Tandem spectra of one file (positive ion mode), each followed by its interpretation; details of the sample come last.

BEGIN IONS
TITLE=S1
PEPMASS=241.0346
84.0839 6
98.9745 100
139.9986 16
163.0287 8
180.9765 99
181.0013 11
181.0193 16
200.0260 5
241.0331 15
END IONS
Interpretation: Likely metal adduct ion. Confidence 0.53. Retention time: 17 s.

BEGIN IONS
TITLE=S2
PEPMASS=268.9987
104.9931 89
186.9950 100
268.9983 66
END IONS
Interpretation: Reads as salt cluster ion (C6H9O6Na4+). Confidence 0.97. Retention time: 21 s.

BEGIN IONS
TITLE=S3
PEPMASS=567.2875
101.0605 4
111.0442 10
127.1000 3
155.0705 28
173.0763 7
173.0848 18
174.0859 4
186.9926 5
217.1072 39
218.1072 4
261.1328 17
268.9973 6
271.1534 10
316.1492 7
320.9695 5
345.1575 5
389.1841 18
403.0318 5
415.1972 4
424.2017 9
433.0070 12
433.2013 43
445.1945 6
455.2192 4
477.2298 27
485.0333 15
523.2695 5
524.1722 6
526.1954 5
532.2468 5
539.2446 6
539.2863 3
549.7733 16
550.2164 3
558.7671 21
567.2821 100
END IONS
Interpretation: By mass alone: 155.0705 C8H11O3+, 111.0442 C6H7O2+. Formula: undetermined. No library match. Retention time: 21 s.

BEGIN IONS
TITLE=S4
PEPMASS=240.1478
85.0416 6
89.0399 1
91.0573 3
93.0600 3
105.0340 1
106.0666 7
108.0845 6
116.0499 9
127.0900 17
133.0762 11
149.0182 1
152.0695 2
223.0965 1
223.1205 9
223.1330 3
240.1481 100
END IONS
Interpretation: Likely Ditolylguanidine, Cc1ccccc1N=C(N)Nc1ccccc1C (C15H17N3, [M+H]+). Retention time: 26 s.

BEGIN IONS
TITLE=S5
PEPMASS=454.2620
101.0569 1
111.0447 2 C6H7O2+
127.0785 2
133.0817 3
155.0717 16 C11H9N+•
173.0804 12 C8H13O4+
199.0940 1
217.1024 9
217.1287 1
261.1353 13
304.1948 2
305.1521 6
305.1680 1
349.1764 7
437.2364 25 C18H38NaO10+ (NH3 lost)
437.2650 2
454.2620 100 C18H41NNaO10+ precursor
END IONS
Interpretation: Best ion formula, uncertain: C18H41NNaO10+. This ion alone may not settle the call. Confidence 0.76. Retention time: 26 s.

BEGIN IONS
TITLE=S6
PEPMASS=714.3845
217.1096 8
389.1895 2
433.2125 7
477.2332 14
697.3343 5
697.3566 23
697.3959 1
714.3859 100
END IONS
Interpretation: Precursor loses NH3 to 697.3566. Formula: undetermined. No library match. Retention time: 28 s.

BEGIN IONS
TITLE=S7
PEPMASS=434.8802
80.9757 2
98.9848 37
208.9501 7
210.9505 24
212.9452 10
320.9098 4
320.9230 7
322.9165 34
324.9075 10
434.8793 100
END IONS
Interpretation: Likely inorganic or metal-containing ion. Confidence 0.80. Retention time: 45 s.

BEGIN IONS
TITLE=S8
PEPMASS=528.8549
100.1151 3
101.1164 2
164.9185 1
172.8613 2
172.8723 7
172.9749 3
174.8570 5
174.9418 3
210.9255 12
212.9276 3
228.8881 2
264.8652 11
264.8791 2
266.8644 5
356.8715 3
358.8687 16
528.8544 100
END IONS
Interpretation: Likely inorganic or metal-containing ion. Confidence 0.80. Retention time: 48 s.

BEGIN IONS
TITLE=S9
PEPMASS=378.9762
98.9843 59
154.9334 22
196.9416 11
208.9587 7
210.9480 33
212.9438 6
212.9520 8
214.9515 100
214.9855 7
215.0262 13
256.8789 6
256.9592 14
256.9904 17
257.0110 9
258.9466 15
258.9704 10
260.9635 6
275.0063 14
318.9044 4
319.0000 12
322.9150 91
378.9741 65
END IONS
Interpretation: Likely inorganic or metal-containing ion. Confidence 0.65. Retention time: 54 s.

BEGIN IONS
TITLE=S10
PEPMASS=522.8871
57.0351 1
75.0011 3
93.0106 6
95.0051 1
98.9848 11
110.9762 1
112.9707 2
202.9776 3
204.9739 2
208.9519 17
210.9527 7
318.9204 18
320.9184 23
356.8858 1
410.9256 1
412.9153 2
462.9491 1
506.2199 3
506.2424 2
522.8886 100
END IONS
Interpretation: Likely inorganic or metal-containing ion. Confidence 0.80. Retention time: 62 s.

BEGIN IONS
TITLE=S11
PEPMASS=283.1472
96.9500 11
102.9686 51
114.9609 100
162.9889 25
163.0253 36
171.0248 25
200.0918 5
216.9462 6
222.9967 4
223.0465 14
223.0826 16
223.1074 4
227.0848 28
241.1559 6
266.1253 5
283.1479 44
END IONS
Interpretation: Best ion formula, uncertain: C12H28O3PS+. Retention time: 75 s.

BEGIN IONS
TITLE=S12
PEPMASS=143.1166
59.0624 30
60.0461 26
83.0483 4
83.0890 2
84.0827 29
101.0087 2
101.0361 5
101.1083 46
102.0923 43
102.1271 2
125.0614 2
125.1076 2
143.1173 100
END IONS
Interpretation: Best ion formula, uncertain: C7H15N2O+. This spectrum alone may not be enough to confirm it. Retention time: 85 s.

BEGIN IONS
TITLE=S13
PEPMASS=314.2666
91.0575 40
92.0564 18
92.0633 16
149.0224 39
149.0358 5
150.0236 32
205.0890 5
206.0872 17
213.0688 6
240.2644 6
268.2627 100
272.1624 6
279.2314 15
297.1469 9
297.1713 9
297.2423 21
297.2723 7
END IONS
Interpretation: Ion C18H36NO3+, likely [M+H]+ of C18H35NO3; structure open. Retention time: 139 s.

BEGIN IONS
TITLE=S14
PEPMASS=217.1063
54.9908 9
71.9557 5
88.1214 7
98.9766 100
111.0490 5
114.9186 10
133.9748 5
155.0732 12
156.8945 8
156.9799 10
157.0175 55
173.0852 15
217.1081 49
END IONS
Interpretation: Best ion formula, uncertain: C10H17O5+. This spectrum alone may not be enough to confirm it. Some main peaks are unassigned, so the spectrum may be mixed. Retention time: 186 s.

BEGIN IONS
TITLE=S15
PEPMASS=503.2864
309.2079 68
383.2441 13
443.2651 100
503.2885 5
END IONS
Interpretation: Precursor loses C2H4O2 to 443.2651. Tentative formulas, best first: C22H47O10S+ (score 0.20, explains 95%). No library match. Retention time: 195 s.

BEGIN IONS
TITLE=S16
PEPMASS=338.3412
55.0575 4
57.0734 4
67.0564 2
69.0724 7
71.0872 3
81.0715 4
83.0874 7
93.0713 2
95.0866 5
97.0656 2 C6H9O+
97.1028 6
100.0768 2
107.0869 2
109.1021 4
111.0815 3
111.1171 4 C8H15+
114.0919 3 C6H12NO+
121.1017 5 C9H13+
123.1177 3
125.0962 3 C8H13O+
128.1075 3 C7H14NO+
135.1176 7
139.1119 2 C9H15O+ (C13H29N lost)
149.1331 6 C11H17+ (C11H27NO lost)
163.1472 4 C12H19+ (C10H25NO lost)
177.1633 2 C13H21+ (C9H23NO lost)
184.1698 2 C11H22NO+ (C11H22 lost)
212.2010 2 C13H26NO+ (C9H18 lost)
226.2166 3 C14H28NO+ (C8H16 lost)
240.2333 3
254.2469 3 C16H32NO+ (C6H12 lost)
268.2634 3 C17H34NO+ (C5H10 lost)
282.2795 3 C18H36NO+ (C4H8 lost)
303.3054 25 C22H39+ (H2O + NH3 lost)
321.3150 41 C22H41O+ (NH3 lost)
338.3416 100 C22H44NO+ precursor
END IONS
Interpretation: The ion is C22H44NO+. A better scan would help confirm this. Confidence 0.98. Retention time: 271 s.

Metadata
Source given for the study: Homo sapiens
Data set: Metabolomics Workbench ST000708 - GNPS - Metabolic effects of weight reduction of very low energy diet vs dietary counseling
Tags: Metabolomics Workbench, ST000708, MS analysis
